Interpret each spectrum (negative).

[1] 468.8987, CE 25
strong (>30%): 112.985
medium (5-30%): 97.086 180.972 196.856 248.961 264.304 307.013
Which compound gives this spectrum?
Probably not a sample metabolite as such: salt cluster ion, C7H3O10F6Na3K-. Eluted at 19.0 min.

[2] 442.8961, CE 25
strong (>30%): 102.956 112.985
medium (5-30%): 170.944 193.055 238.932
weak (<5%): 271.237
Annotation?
Reads as inorganic or metal-containing ion. Eluted at 19.0 min.

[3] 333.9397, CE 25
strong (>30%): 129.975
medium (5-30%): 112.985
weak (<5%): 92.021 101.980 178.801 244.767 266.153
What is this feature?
Reads as inorganic or metal-containing ion. A better scan would help confirm this. Eluted at 19.0 min.

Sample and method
Organism: Homo sapiens
Instrument: ABI Sciex 6600 TripleTOF
Genotype: wild type
Strain: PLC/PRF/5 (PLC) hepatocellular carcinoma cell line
Material: Cultured cells
Sample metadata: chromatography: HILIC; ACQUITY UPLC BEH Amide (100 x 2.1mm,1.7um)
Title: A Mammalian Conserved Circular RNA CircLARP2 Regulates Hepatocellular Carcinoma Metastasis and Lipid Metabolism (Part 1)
